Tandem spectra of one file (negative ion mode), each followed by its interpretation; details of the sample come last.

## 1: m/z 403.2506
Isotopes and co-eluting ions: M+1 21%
71.014 Th / 6 "C3H3O2-" | 130.087 Th / 11 | 279.232 Th / 29 "C18H31O2-" | 280.235 Th / 3 | 297.242 Th / 6 "C18H33O3-" | 313.219 Th / 100 "C18H33O2S-" | 314.223 Th / 12 | 331.230 Th / 59 "C18H35O3S-" | 332.233 Th / 7 | 403.251 Th / 26 "C21H39O5S- (precursor)"
ID: Ion C21H39O5S-, likely [M-H]- of C21H40O5S; structure open. Class: Fatty Acyls. Observed at 4.7 min. CE 30.
Structure candidates for C21H40O5S [M-H]-, most likely first: 9-(2-carboxyethylsulfanyl)-10-hydroxyoctadecanoic acid, CCCCCCCCC(O)C(CCCCCCCC(=O)O)SCCC(=O)O: 14%; 10-(2-carboxyethylsulfanyl)-9-hydroxyoctadecanoic acid, CCCCCCCCC(SCCC(=O)O)C(O)CCCCCCCC(=O)O: 9%; 7-(2-carboxyethylsulfanyl)-6-hydroxyoctadecanoic acid, CCCCCCCCCCCC(SCCC(=O)O)C(O)CCCCC(=O)O: 9%; 6-(2-carboxyethylsulfanyl)-7-hydroxyoctadecanoic acid, CCCCCCCCCCCC(O)C(CCCCC(=O)O)SCCC(=O)O: 4%; not listed: 64%

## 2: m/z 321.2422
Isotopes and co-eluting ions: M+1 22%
59.014 Th / 2 | 71.050 Th / 2 | 121.102 Th / 4 "C9H13-" | 199.133 Th / 5 "C11H19O3-" | 211.169 Th / 4 | 223.170 Th / 2 | 224.177 Th / 1 | 237.185 Th / 1 | 249.184 Th / 1 | 251.165 Th / 1 | 251.200 Th / 2 | 252.171 Th / 1 | 259.242 Th / 2 | 263.201 Th / 64 "C17H27O2-" | 264.204 Th / 7 | 303.232 Th / 100 "C20H31O2-" | 304.235 Th / 14 | 321.242 Th / 79 "C20H33O3- (precursor)"
ID: Ion C20H33O3-, likely [M-H]- of C20H34O3; structure open. Class: Fatty Acyls. Observed at 4.7 min. CE 30.

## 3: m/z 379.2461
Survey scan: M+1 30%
59.014 Th / 7 "C2H3O2-" | 96.960 Th / 2 | 153.128 Th / 14 "C10H17O-" | 171.102 Th / 13 "C9H15O3-" | 181.123 Th / 15 "C11H17O2-" | 197.118 Th / 31 "C11H17O3-" | 201.113 Th / 4 "C10H17O4-" | 215.128 Th / 5 "C11H19O4-" | 251.201 Th / 12 "C16H27O2-" | 281.211 Th / 5 "C17H29O3-" | 295.190 Th / 55 "C17H27O4-" | 296.194 Th / 4 | 297.242 Th / 100 "C18H33O3-" | 298.246 Th / 12 | 309.207 Th / 3 | 317.210 Th / 5 "C20H29O3-" | 317.283 Th / 9 | 319.224 Th / 6 | 335.295 Th / 17 | 336.298 Th / 2 | 343.263 Th / 2 | 361.276 Th / 7
ID: Tentative composition C22H35O5-. Observed at 4.7 min. CE 30.

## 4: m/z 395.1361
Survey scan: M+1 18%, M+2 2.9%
96.960 Th / 51 "HO4S-" | 116.071 Th / 1 | 256.996 Th / 26 "C6H9O9S-" | 257.999 Th / 1 | 395.136 Th / 100 "C16H27O9S- (precursor)"
ID: Ion C16H27O9S-, likely [M-H]- of C16H28O9S; structure open. Observed at 4.7 min. CE 30.
Structure candidates for C16H28O9S [M-H]-, most likely first: C=CC(C)(CCC=C(C)C)OC1OC(COS(=O)(=O)O)C(O)C(O)C1O (in silico): 8%; CC(C)=CCCC(C)=CCOC1OC(COS(=O)(=O)O)C(O)C(O)C1O (in silico): 7%; not listed: 85%

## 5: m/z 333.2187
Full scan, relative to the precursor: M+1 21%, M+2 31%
82.960 Th / 19 | 83.808 Th / 19 | 121.721 Th / 27 | 184.529 Th / 18 | 297.243 Th / 100 "C18H33O3-"
ID: The ion is C18H34ClO3-. A better scan would help confirm this. Observed at 4.7 min. CE 30.
Structure candidates for C18H34O3 [M+Cl]-, most likely first: FA 18:1+1O, CCCCCCCCC1OC1CCCCCCCC(=O)O: 30%; not listed: 70%

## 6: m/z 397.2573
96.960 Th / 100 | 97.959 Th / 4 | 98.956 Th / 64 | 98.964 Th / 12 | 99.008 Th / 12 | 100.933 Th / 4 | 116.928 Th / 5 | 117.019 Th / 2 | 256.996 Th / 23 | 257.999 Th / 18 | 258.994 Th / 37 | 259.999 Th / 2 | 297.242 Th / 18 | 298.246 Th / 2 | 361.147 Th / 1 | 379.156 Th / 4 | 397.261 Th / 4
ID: Ion C22H37O6-, likely [M-H]- of C22H38O6; structure open. The spectrum may be mixed. Observed at 4.7 min. CE 30.

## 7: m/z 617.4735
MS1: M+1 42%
185.118 Th / 4 "C10H17O3-" | 207.100 Th / 3 | 297.242 Th / 100 "C18H33O3-" | 298.246 Th / 10 | 317.209 Th / 4 "C18H30NaO3-" | 319.224 Th / 9 "C18H32NaO3-" | 320.228 Th / 1 | 617.478 Th / 44 "C36H66NaO6- (precursor)"
ID: Tentative composition C36H66NaO6-. This ion alone may not settle the call. Observed at 4.7 min. CE 30.

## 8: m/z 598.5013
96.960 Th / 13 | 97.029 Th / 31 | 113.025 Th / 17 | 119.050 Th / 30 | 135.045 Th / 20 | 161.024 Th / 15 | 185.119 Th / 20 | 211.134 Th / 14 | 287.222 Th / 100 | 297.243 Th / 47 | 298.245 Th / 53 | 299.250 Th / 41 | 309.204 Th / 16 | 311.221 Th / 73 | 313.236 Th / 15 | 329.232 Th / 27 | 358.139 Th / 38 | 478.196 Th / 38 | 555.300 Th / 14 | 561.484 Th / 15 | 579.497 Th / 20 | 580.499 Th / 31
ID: Fragments with one fitting formula: 97.029 C5H5O2-. Observed at 4.7 min. CE 30.

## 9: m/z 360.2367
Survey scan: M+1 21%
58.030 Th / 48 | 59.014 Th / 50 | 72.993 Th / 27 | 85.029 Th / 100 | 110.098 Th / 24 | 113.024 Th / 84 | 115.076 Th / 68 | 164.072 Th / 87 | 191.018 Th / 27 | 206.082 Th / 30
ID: Fragments with one fitting formula: 115.076 C6H11O2-, 113.024 C5H5O3-, 110.098 C7H12N-, 85.029 C4H5O2-, 72.993 C2HO3-, 59.014 C2H3O2-, 58.030 C2H4NO-. Possible markers: 113.024 (hexuronic acid or hexose fragment). Observed at 4.7 min. CE 30.

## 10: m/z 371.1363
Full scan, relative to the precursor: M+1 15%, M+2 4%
88.040 Th / 1 | 89.024 Th / 1 "C3H5O3-" | 96.960 Th / 9 "HO4S-" | 371.136 Th / 100 "C14H27O9S- (precursor)"
ID: Tentative composition C14H27O9S-. Observed at 4.7 min. CE 30.
Structure candidates for C14H28O9S [M-H]-, most likely first: CCCC(CCC)COC1OC(COS(=O)(=O)O)C(O)C(O)C1O: 5%; CCCC(CCC)COC1OC(CO)C(O)C(OS(=O)(=O)O)C1O: 4%; CCCCCCCCOC1OC(COS(=O)(=O)O)C(O)C(O)C1O: 4%; not listed: 87%

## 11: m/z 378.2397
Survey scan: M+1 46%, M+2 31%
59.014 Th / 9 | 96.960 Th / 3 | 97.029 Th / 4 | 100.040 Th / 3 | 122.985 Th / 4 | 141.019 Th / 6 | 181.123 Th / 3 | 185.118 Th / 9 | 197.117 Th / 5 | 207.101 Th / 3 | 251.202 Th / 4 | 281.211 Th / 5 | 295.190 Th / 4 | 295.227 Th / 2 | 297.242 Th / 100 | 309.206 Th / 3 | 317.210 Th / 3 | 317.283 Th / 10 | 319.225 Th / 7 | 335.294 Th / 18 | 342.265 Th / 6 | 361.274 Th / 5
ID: Fragments with one fitting formula: 141.019 C6H5O4-, 59.014 C2H3O2-. Tentative formulas, best first: C19H37ClNO4- (56% of fragment height). Observed at 4.7 min. CE 30.

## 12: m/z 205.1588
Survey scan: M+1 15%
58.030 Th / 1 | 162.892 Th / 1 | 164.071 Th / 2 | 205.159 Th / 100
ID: Tentative composition C14H21O-. May be an in-source fragment. Observed at 4.7 min. CE 30.

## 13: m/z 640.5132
88.040 Th / 5 "C3H6NO2-" | 100.040 Th / 7 "C4H6NO2-" | 185.117 Th / 5 "C10H17O3-" | 265.217 Th / 2 | 293.211 Th / 2 | 295.227 Th / 2 | 297.242 Th / 100 "C18H33O3-" | 298.246 Th / 12 | 306.243 Th / 2 | 309.206 Th / 3 | 311.222 Th / 2 | 327.215 Th / 2 | 329.233 Th / 2 | 342.264 Th / 21 "C19H36NO4-" | 343.268 Th / 3 | 501.237 Th / 2 | 511.212 Th / 2 | 514.198 Th / 7 | 529.223 Th / 88 | 532.207 Th / 2 | 573.210 Th / 4 | 605.239 Th / 5
ID: Tentative composition C37H70NO7-. The spectrum may be mixed. Observed at 4.7 min. CE 30.

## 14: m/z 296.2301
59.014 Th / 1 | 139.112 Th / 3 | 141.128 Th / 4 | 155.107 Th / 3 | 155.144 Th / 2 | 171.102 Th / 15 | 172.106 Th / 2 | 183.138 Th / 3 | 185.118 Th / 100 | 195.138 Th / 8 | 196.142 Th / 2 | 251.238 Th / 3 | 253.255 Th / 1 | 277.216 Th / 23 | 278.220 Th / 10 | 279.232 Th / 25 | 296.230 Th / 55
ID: Tentatively the lipid FA 18:2;O (C18H32O3, [M-H]-). What was isolated is the M+1 isotope of that ion. Observed at 4.8 min. CE 30.

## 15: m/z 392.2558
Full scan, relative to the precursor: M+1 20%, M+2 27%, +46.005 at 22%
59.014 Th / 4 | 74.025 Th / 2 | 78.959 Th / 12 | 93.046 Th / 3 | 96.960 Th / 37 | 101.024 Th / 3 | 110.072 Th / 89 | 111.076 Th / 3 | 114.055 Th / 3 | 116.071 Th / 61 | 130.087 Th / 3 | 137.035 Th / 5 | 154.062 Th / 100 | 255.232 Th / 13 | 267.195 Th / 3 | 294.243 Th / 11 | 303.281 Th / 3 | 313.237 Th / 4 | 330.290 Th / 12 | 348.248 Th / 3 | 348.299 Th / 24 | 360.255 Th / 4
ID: Fragments with one fitting formula: 154.062 C6H8N3O2-, 116.071 C5H10NO2-, 110.072 C5H8N3-. Observed at 4.8 min. CE 30.

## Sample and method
Species: Medicago sativa (alfalfa silage)
MS platform: Thermo Orbitrap Exploris 120
Method: negative mode
Material: alfalfa silage
Treatment: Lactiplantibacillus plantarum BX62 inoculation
Run details: factor: BX62 inoculation; sample source: BX62 Silage; chromatography: Reversed phase; Phenomenex Kinetex HILIC (50 x 2.1 mm, 2.6 μm)
Project: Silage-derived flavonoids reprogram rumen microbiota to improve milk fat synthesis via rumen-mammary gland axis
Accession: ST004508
